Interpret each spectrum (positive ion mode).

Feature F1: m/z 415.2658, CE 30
{"peakList": [[415.266, 100, "precursor"], [371.239, 1, "C18H36NaO6+ (loss of C2H4O)"], [357.261, 3, "C18H38NaO5+ (loss of C2H2O2)"], [275.110, 1, "C10H20NaO7+ (loss of C10H20)"], [135.080, 1, "C9H11O+"], [133.086, 1], [120.089, 1], [119.085, 14, "C9H11+"], [89.060, 1, "C4H9O2+"]]}
Interpretation: Tentatively 2-[2-[2-[2-(2-decoxyethoxy)ethoxy]ethoxy]ethoxy]acetic acid, CCCCCCCCCCOCCOCCOCCOCCOCC(=O)O or a related isomer (C20H40O7, [M+Na]+). Estimated probability 0.68. tR 13.5 min.
Structure candidates for C20H40O7 [M+Na]+, most likely first: 2-[2-[2-[2-(2-decoxyethoxy)ethoxy]ethoxy]ethoxy]acetic acid, CCCCCCCCCCOCCOCCOCCOCCOCC(=O)O (68%); none of these (32%)

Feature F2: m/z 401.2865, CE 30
{"peakList": [[401.287, 100, "precursor"], [383.330, 3], [239.236, 1, "C16H31O+ (loss of C4H11NaO5)"], [109.101, 1, "C8H13+"], [97.028, 1, "C5H5O2+"], [95.085, 1, "C7H11+"], [85.028, 1, "C4H5O2+"], [81.070, 1, "C6H9+"], [71.086, 1, "C5H11+"], [57.070, 1, "C4H9+"]]}
Interpretation: Ion formula C20H42NaO6+; adduct and structure open. Another ion of the same compound would help confirm this. Estimated probability 0.98. tR 13.5 min.

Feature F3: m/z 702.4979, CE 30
{"peakList": [[702.500, 13, "precursor"], [233.175, 8, "C12H25O4+"], [175.133, 18, "C9H19O3+"], [133.086, 4], [117.091, 32, "C6H13O2+"], [115.075, 5, "C6H11O2+"], [89.060, 7, "C4H9O2+"], [87.044, 34, "C4H7O2+"], [59.050, 100, "C3H7O+"], [57.034, 8, "C3H5O+"]]}
Interpretation: Tentative composition C34H72NO13+. The call may need more than this one scan. Estimated probability 0.67. tR 13.5 min.

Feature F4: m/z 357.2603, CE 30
{"peakList": [[357.260, 100, "precursor"], [272.003, 2], [197.995, 2], [135.116, 2, "C10H15+"], [121.100, 2, "C9H13+"], [109.101, 2, "C8H13+"], [95.085, 2, "C7H11+"], [81.070, 3, "C6H9+"], [68.980, 2], [68.976, 2]]}
Interpretation: Tentatively 2-[2-[2-(2-decoxyethoxy)ethoxy]ethoxy]ethanol, CCCCCCCCCCOCCOCCOCCOCCO or a related isomer (C18H38O5, [M+Na]+). Likely class: Organooxygen compounds. Another ion of the same compound would help confirm this. Estimated probability 0.64. tR 13.5 min.

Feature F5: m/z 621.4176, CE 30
{"peakList": [[621.418, 100, "precursor"], [193.049, 1, "C10H9O4+"], [133.086, 2], [117.091, 2, "C6H13O2+"], [110.036, 1, "C6H6O2+•"], [89.060, 3, "C4H9O2+"], [87.044, 2, "C4H7O2+"], [69.047, 5], [69.043, 2], [59.050, 8, "C3H7O+"]]}
Interpretation: Tentatively CCCCCCCCCCOCCOCCOCCOCCOCCOCCOCCOCCOCCOCCO or a related isomer (C30H62O11, [M+Na]+). Another ion of the same compound would help confirm this. Estimated probability 0.55. tR 13.5 min.

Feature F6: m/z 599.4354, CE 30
{"peakList": [[459.280, 8, "C20H43O11+ (loss of C10H20)"], [177.112, 21, "C8H17O4+"], [133.086, 53], [117.091, 11, "C6H13O2+"], [89.060, 100, "C4H9O2+"], [87.044, 13, "C4H7O2+"], [85.101, 18, "C6H13+"], [71.086, 17, "C5H11+"], [59.050, 27, "C3H7O+"], [57.070, 15, "C4H9+"]]}
Interpretation: Tentatively CCCCCCCCCCOCCOCCOCCOCCOCCOCCOCCOCCOCCOCCO or a related isomer (C30H62O11, [M+H]+). Likely class: Organooxygen compounds. Estimated probability 0.58. tR 13.5 min.
Structure candidates for C30H62O11 [M+H]+, most likely first: CCCCCCCCCCOCCOCCOCCOCCOCCOCCOCCOCCOCCOCCO (58%); CCCCCCC(CCC)OCCOCCOCCOCCOCCOCCOCCOCCOCCOCCO (3%); none of these (39%)

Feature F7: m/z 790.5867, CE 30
{"peakList": [[790.588, 8, "precursor"], [291.216, 4, "C15H31O5+"], [233.175, 10, "C12H25O4+"], [175.133, 20, "C9H19O3+"], [117.091, 36, "C6H13O2+"], [115.075, 6, "C6H11O2+"], [89.060, 6, "C4H9O2+ (piece *COC(C)CO)"], [87.044, 6, "C4H7O2+"], [59.050, 100, "C3H7O+"], [57.034, 9, "C3H5O+"]]}
Interpretation: [M+NH4]+ of C39H80O14, probably CC(O)COC(C)COC(C)COC(C)COC(C)COC(C)COC(C)COC(C)COC(C)COC(C)COC(C)COC(C)COC(C)CO. Estimated probability 0.76. tR 13.6 min.
Structure candidates for C39H80O14 [M+NH4]+, most likely first: CC(O)COC(C)COC(C)COC(C)COC(C)COC(C)COC(C)COC(C)COC(C)COC(C)COC(C)COC(C)COC(C)CO (76%); none of these (24%)

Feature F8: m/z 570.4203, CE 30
{"peakList": [[570.422, 9, "precursor"], [553.394, 6, "C28H57O10+ (loss of NH3)"], [213.185, 100, "C13H25O2+"], [199.169, 25, "C12H23O2+"], [101.060, 7, "C5H9O2+"], [89.060, 10, "C4H9O2+"], [85.101, 11, "C6H13+"], [71.086, 18, "C5H11+"], [59.050, 11, "C3H7O+"], [57.070, 8, "C4H9+"]]}
Interpretation: Tentative composition C28H60NO10+. The call may need more than this one scan. Estimated probability 0.77. tR 13.6 min.

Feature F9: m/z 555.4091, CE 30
{"peakList": [[555.410, 5, "precursor"], [415.253, 10, "C18H39O10+ (loss of C10H20)"], [177.112, 19, "C8H17O4+"], [133.086, 56], [89.060, 100, "C4H9O2+"], [87.044, 7, "C4H7O2+"], [85.101, 18, "C6H13+"], [71.086, 19, "C5H11+"], [59.050, 5, "C3H7O+"], [57.070, 16, "C4H9+"]]}
Interpretation: Tentatively CCCCCCCCCCOCCOCCOCCOCCOCCOCCOCCOCCOCCO or a related isomer (C28H58O10, [M+H]+). Likely class: Organooxygen compounds. Estimated probability 0.52. tR 13.6 min.
Structure candidates for C28H58O10 [M+H]+, most likely first: CCCCCCCCCCOCCOCCOCCOCCOCCOCCOCCOCCOCCO (52%); CC(C)CCCCCCCOCCOCCOCCOCCOCCOCCOCCOCCOCCO (6%); none of these (42%)

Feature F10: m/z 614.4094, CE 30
{"peakList": [[614.410, 17, "precursor"], [203.128, 8, "C10H19O4+"], [117.091, 4], [101.060, 14, "C5H9O2+"], [87.044, 100, "C4H7O2+"], [59.050, 25, "C3H7O+"], [57.034, 4]]}
Interpretation: Tentative composition C29H60NO12+. Estimated probability 0.52. tR 13.6 min.

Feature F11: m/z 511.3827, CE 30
{"peakList": [[511.384, 5, "precursor"], [371.227, 16, "C16H35O9+ (loss of C10H20)"], [221.138, 4], [177.112, 20, "C8H17O4+"], [133.086, 56], [89.060, 100, "C4H9O2+"], [87.044, 6, "C4H7O2+"], [85.101, 18, "C6H13+"], [71.086, 18, "C5H11+"], [57.070, 15, "C4H9+"]]}
Interpretation: Tentatively CCCCCCCCCCOCCOCCOCCOCCOCCOCCOCCOCCO or a related isomer (C26H54O9, [M+H]+). Estimated probability 0.62. tR 13.6 min.
Structure candidates for C26H54O9 [M+H]+, most likely first: CCCCCCCCCCOCCOCCOCCOCCOCCOCCOCCOCCO (62%); none of these (38%)

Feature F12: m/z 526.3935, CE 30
{"peakList": [[526.394, 7, "precursor"], [509.367, 7, "C26H53O9+ (loss of NH3)"], [214.188, 6], [213.185, 100, "C13H25O2+"], [199.169, 21, "C12H23O2+"], [89.060, 9, "C4H9O2+"], [85.101, 11, "C6H13+"], [71.086, 17, "C5H11+"], [59.050, 5, "C3H7O+"], [57.070, 8, "C4H9+"]]}
Interpretation: Tentative composition C26H56NO9+. The call may need more than this one scan. Estimated probability 0.67. tR 13.6 min.
Structure candidates for C26H52O9 [M+NH4]+, most likely first: CCCCCCCCCCCC(=O)OCCOCCOCCOCCOCCOCCOCCO (41%); none of these (59%)

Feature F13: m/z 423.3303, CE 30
{"peakList": [[423.328, 5, "precursor"], [283.175, 36, "C12H27O7+ (loss of C10H20)"], [239.149, 3], [195.122, 4], [177.112, 17, "C8H17O4+"], [133.086, 52], [89.060, 100, "C4H9O2+"], [85.101, 16, "C6H13+"], [71.086, 15, "C5H11+"], [57.070, 13, "C4H9+"]]}
Interpretation: Tentatively CCCCCCCCCCOCCOCCOCCOCCOCCOCCO or a related isomer (C22H46O7, [M+H]+). Estimated probability 0.63. tR 13.6 min.
Structure candidates for C22H46O7 [M+H]+, most likely first: CCCCCCCCCCOCCOCCOCCOCCOCCOCCO (63%); CCCCCC(CCC)COCCOCCOCCOCCOCCOCCO (5%); none of these (32%)

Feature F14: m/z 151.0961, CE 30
{"peakList": [[151.097, 6, "precursor"], [107.071, 4, "C4H11O3+ (loss of C2H4O)"], [89.060, 100, "C4H9O2+ (loss of C2H6O2)"], [69.003, 4], [53.013, 4]]}
Interpretation: C6H15O4+; most likely C6H14O4 as [M+H]+. No structure assigned. Estimated probability 0.74. tR 13.6 min.
Structure candidates for C6H14O4 [M+H]+, most likely first: Triethylene glycol, OCCOCCOCCO (41%); none of these (59%)

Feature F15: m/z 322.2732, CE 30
{"peakList": [[322.274, 19, "precursor"], [121.101, 5, "C9H13+"], [109.101, 5, "C8H13+"], [107.085, 5, "C8H11+"], [95.085, 9, "C7H11+"], [93.070, 7, "C7H9+"], [81.070, 10, "C6H9+"], [79.054, 4], [67.055, 8, "C5H7+"], [62.060, 100, "C2H8NO+"]]}
Interpretation: A weak lead: NAE 18:3, C20H35NO2, [M+H]+. Estimated probability 0.98. tR 13.6 min.

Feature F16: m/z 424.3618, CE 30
{"peakList": [[284.178, 23], [283.175, 18], [177.112, 15], [134.089, 15], [133.086, 45], [90.063, 19], [89.060, 100], [85.101, 13, "C6H13+"], [71.086, 16, "C5H11+"], [57.070, 16, "C4H9+"]]}
Interpretation: Tentatively Laureth-5, CCCCCCCCCCCCOCCOCCOCCOCCOCCO or a related isomer (C22H46O6, [M+NH4]+). Likely class: Organooxygen compounds. Estimated probability 0.65. The spectrum may be mixed. tR 13.6 min.
Structure candidates for C22H46O6 [M+NH4]+, most likely first: Laureth-5, CCCCCCCCCCCCOCCOCCOCCOCCOCCO (65%); CCCCCC(C)CCCCCOCCOCCOCCOCCOCCO (7%); CCCCCCCCC(C)CCOCCOCCOCCOCCOCCO (6%); CCCCCCC(C)CCCCOCCOCCOCCOCCOCCO (3%); none of these (19%)

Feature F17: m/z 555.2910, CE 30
{"peakList": [[537.281, 15, "C25H46O10P+ (loss of H2O)"], [393.239, 15, "C19H38O6P+ (loss of C6H10O5)"], [313.273, 90, "C19H37O3+"], [155.010, 100, "C3H8O5P+"], [98.984, 37, "H4O4P+"], [95.085, 16, "C7H11+"], [85.101, 13, "C6H13+"], [81.070, 10, "C6H9+"], [71.086, 20, "C5H11+"], [57.070, 21, "C4H9+"]]}
Interpretation: Probably LPI 16:0, C25H49O12P, as [M+H-H2O]+. Estimated probability 0.82. tR 13.6 min.

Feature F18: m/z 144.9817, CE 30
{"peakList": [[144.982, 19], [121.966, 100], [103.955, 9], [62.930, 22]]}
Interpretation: Likely inorganic or metal-containing ion. Estimated probability 0.80. tR 13.6 min.

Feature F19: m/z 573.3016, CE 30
{"peakList": [[537.282, 8, "C25H46O10P+ (loss of 2 H2O)"], [313.273, 100, "C19H37O3+"], [155.010, 20, "C3H8O5P+"], [133.086, 9], [98.984, 12, "H4O4P+"], [89.060, 19, "C4H9O2+"], [85.101, 11, "C6H13+"], [71.086, 14, "C5H11+"], [59.050, 20, "C3H7O+"], [57.070, 16, "C4H9+"]]}
Interpretation: Probably LPI 16:0, C25H49O12P, as [M+H]+. This scan alone may not settle the call. Estimated probability 0.73. tR 13.6 min.

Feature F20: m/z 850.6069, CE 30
{"peakList": [[850.609, 64, "precursor"], [177.112, 15, "C8H17O4+"], [133.086, 44], [117.091, 21, "C6H13O2+"], [89.060, 100, "C4H9O2+"], [87.044, 33, "C4H7O2+"], [85.101, 28, "C6H13+"], [73.065, 13, "C4H9O+"], [71.086, 22, "C5H11+"], [59.050, 46, "C3H7O+"]]}
Interpretation: Tentative composition C41H88NO16+. Estimated probability 0.59. tR 13.6 min.

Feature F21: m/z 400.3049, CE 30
{"peakList": [[383.279, 44, "C22H39O5+ (loss of NH3)"], [272.157, 5], [271.154, 100, "C14H23O5+ (piece *c1ccc(OCCOCCOCCOCCO)cc1)"], [209.117, 6, "C12H17O3+ (loss of C10H25NO2)"], [165.091, 24, "C10H13O2+"], [133.086, 16], [121.065, 55, "C8H9O+"], [93.070, 8, "C7H9+"], [89.060, 41], [57.070, 39, "C4H9+ (piece *C(C)(C)C)"]]}
Interpretation: [M+NH4]+ of C22H38O5, probably Triton X-45(n=4), CC(C)(C)CC(C)(C)c1ccc(OCCOCCOCCOCCO)cc1. Likely class: Benzene and substituted derivatives. Estimated probability 0.80. tR 13.6 min.
Structure candidates for C22H38O5 [M+NH4]+, most likely first: Triton X-45(n=4), CC(C)(C)CC(C)(C)c1ccc(OCCOCCOCCOCCO)cc1 (80%); none of these (20%)

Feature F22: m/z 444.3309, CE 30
{"peakList": [[427.305, 100, "C24H43O6+ (loss of NH3)"], [315.180, 86, "C16H27O6+ (piece *c1ccc(OCCOCCOCCOCCOCCO)cc1)"], [277.216, 13], [233.190, 15, "C16H25O+ (piece *CCOc1ccc(C(C)(C)CC(C)(C)C)cc1)"], [209.117, 13, "C12H17O3+"], [165.091, 37, "C10H13O2+"], [133.086, 45], [121.065, 59, "C8H9O+"], [89.060, 73], [57.070, 47, "C4H9+ (piece *C(C)(C)C)"]]}
Interpretation: [M+NH4]+ of C24H42O6, probably CC(C)(C)CC(C)(C)c1ccc(OCCOCCOCCOCCOCCO)cc1. Likely class: Benzene and substituted derivatives. Estimated probability 0.77. tR 13.6 min.
Structure candidates for C24H42O6 [M+NH4]+, most likely first: CC(C)(C)CC(C)(C)c1ccc(OCCOCCOCCOCCOCCO)cc1 (77%); none of these (23%)

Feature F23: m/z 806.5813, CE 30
{"peakList": [[806.583, 46, "precursor"], [177.112, 14, "C8H17O4+"], [133.086, 38], [117.091, 15, "C6H13O2+"], [89.060, 100, "C4H9O2+"], [87.044, 26, "C4H7O2+"], [85.101, 28, "C6H13+"], [71.086, 28, "C5H11+"], [59.050, 25, "C3H7O+"], [57.070, 23, "C4H9+"]]}
Interpretation: Tentatively CCCCCCCCCCCOCCOCCOCCOCCOCCOCCOCCOCCOCCOCCOCCOCCOCCOCCO or a related isomer (C39H80O15, [M+NH4]+). Estimated probability 0.51. tR 13.7 min.
Structure candidates for C39H80O15 [M+NH4]+, most likely first: CCCCCCCCCCCOCCOCCOCCOCCOCCOCCOCCOCCOCCOCCOCCOCCOCCOCCO (38%); none of these (62%)

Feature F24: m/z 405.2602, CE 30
{"peakList": [[405.261, 100, "precursor"], [293.137, 1, "C14H22NaO5+ (loss of C8H16)"], [89.060, 1], [83.010, 1, "C2H4NaO2+"], [57.070, 1, "C4H9+"]]}
Interpretation: C22H38NaO5+; most likely C22H38O5 as [M+Na]+. No structure assigned. Estimated probability 0.70. tR 13.7 min.
Structure candidates for C22H38O5 [M+Na]+, most likely first: Triton X-45(n=4), CC(C)(C)CC(C)(C)c1ccc(OCCOCCOCCOCCO)cc1 (42%); none of these (58%)

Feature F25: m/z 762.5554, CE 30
{"peakList": [[762.556, 54, "precursor"], [177.112, 15, "C8H17O4+"], [133.086, 39], [117.091, 14, "C6H13O2+"], [89.060, 100, "C4H9O2+"], [87.044, 21, "C4H7O2+"], [85.101, 30, "C6H13+"], [71.086, 29, "C5H11+"], [59.050, 20, "C3H7O+"], [57.070, 23, "C4H9+"]]}
Interpretation: C37H80NO14+; most likely C37H76O14 as [M+NH4]+. No structure assigned. Estimated probability 0.86. tR 13.7 min.
Structure candidates for C37H76O14 [M+NH4]+, most likely first: CCCCCCCCCCCOCCOCCOCCOCCOCCOCCOCCOCCOCCOCCOCCOCCOCCO (46%); none of these (54%)

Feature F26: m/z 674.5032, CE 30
{"peakList": [[674.505, 58, "precursor"], [177.112, 19, "C8H17O4+"], [133.086, 53], [117.091, 31, "C6H13O2+"], [89.060, 100, "C4H9O2+"], [87.044, 35, "C4H7O2+"], [85.101, 37, "C6H13+"], [71.086, 37, "C5H11+"], [59.050, 86, "C3H7O+"], [57.070, 28, "C4H9+"]]}
Interpretation: Tentatively CCCCCCCCCCCOCCOCCOCCOCCOCCOCCOCCOCCOCCOCCOCCO or a related isomer (C33H68O12, [M+NH4]+). Likely class: Organooxygen compounds. Estimated probability 0.59. tR 13.7 min.
Structure candidates for C33H68O12 [M+NH4]+, most likely first: CCCCCCCCCCCOCCOCCOCCOCCOCCOCCOCCOCCOCCOCCOCCO (59%); none of these (41%)

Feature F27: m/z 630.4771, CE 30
{"peakList": [[630.479, 50, "precursor"], [133.086, 40], [117.091, 16, "C6H13O2+"], [101.059, 23, "C5H9O2+"], [89.060, 100, "C4H9O2+"], [87.044, 23, "C4H7O2+"], [85.101, 45, "C6H13+"], [71.086, 42, "C5H11+"], [59.050, 33, "C3H7O+"], [57.070, 33, "C4H9+"]]}
Interpretation: Tentatively CCCCCCCCCCCOCCOCCOCCOCCOCCOCCOCCOCCOCCOCCO or a related isomer (C31H64O11, [M+NH4]+). Estimated probability 0.57. tR 13.7 min.
Structure candidates for C31H64O11 [M+NH4]+, most likely first: CCCCCCCCCCCOCCOCCOCCOCCOCCOCCOCCOCCOCCOCCO (57%); none of these (43%)

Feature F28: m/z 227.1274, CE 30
{"peakList": [[165.091, 15, "C10H13O2+ (loss of C2H6O2)"], [133.085, 5], [121.065, 100, "C8H9O+ (loss of C4H10O3)"], [103.054, 6, "C8H7+ (loss of C4H12O4)"], [95.085, 4, "C7H11+ (loss of C5H8O4)"], [95.049, 14, "C6H7O+ (loss of C6H12O3)"], [93.070, 28, "C7H9+ (loss of C5H10O4)"], [91.054, 6, "C7H7+ (loss of C5H12O4)"], [90.976, 7], [89.060, 25, "C4H9O2+ (loss of C8H10O2)"]]}
Interpretation: C12H19O4+; most likely C12H18O4 as [M+H]+. No structure assigned. Estimated probability 0.79. tR 13.7 min.
Structure candidates for C12H18O4 [M+H]+, most likely first: 2-[2-(2-phenoxyethoxy)ethoxy]ethanol, OCCOCCOCCOc1ccccc1 (47%); none of these (53%)

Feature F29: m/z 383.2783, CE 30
{"peakList": [[383.278, 8, "precursor"], [271.154, 100, "C14H23O5+ (piece *c1ccc(OCCOCCOCCOCCO)cc1)"], [209.117, 8, "C12H17O3+ (loss of C10H22O2)"], [177.112, 7], [165.091, 30, "C10H13O2+"], [133.086, 20], [121.065, 64, "C8H9O+"], [93.070, 12, "C7H9+"], [89.060, 58], [57.070, 48, "C4H9+ (piece *C(C)(C)C)"]]}
Interpretation: [M+H]+ of C22H38O5, probably Triton X-45(n=4), CC(C)(C)CC(C)(C)c1ccc(OCCOCCOCCOCCO)cc1. Likely class: Benzene and substituted derivatives. Estimated probability 0.77. tR 13.7 min.
Structure candidates for C22H38O5 [M+H]+, most likely first: Triton X-45(n=4), CC(C)(C)CC(C)(C)c1ccc(OCCOCCOCCOCCO)cc1 (77%); none of these (23%)

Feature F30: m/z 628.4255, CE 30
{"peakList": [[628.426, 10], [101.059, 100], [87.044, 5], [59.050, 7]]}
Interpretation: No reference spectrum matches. Candidate ion formulas, none certain: C30H62NO12+ (95% of fragment height). The first would be C30H58O12 as [M+NH4]+. Under C30H62NO12+: main product ions: 101.059 C5H9O2+, 87.044 C4H7O2+, 59.050 C3H7O+. tR 13.7 min.

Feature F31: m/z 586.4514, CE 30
{"peakList": [[586.452, 41, "precursor"], [569.425, 17, "C29H61O10+ (loss of NH3)"], [133.086, 46], [117.091, 21, "C6H13O2+"], [89.060, 100, "C4H9O2+"], [87.044, 20, "C4H7O2+"], [85.101, 52, "C6H13+"], [71.086, 44, "C5H11+"], [59.050, 50, "C3H7O+"], [57.070, 34, "C4H9+"]]}
Interpretation: Tentatively CCCCCCCCCCCOCCOCCOCCOCCOCCOCCOCCOCCOCCO or a related isomer (C29H60O10, [M+NH4]+). Likely class: Organooxygen compounds. Estimated probability 0.52. tR 13.7 min.
Structure candidates for C29H60O10 [M+NH4]+, most likely first: CCCCCCCCCCCOCCOCCOCCOCCOCCOCCOCCOCCOCCO (26%); none of these (74%)

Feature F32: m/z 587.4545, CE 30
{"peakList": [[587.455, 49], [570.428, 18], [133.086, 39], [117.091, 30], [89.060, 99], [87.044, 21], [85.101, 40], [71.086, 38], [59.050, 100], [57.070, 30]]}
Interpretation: Tentatively CCCCCCCCCCCOCCOCCOCCOCCOCCOCCOCCOCCOCCO or a related isomer (C29H60O10, [M+NH4]+). Likely class: Organooxygen compounds. What was isolated is the M+1 isotope of that ion. Estimated probability 0.51. tR 13.7 min.

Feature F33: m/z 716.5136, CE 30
{"peakList": [[716.514, 5, "precursor"], [177.112, 4], [133.086, 3], [117.091, 6, "C6H13O2+"], [101.059, 100, "C5H9O2+"], [89.060, 7, "C4H9O2+"], [87.044, 5, "C4H7O2+"], [59.050, 22, "C3H7O+"]]}
Interpretation: C35H74NO13+; most likely C35H70O13 as [M+NH4]+. No structure assigned. Estimated probability 0.70. tR 13.7 min.

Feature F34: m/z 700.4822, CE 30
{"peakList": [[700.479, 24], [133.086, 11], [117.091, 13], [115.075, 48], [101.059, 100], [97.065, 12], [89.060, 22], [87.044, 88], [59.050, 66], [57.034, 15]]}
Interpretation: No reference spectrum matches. Candidate ion formulas, none certain: C34H70NO13+ (100% of fragment height). By mass alone: 117.091 C6H13O2+, 115.075 C6H11O2+, 101.059 C5H9O2+, 97.065 C6H9O+, 89.060 C4H9O2+, 87.044 C4H7O2+, 59.050 C3H7O+, 57.034 C3H5O+. tR 13.7 min.

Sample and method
Instrument: Thermo Scientific Q Exactive Plus
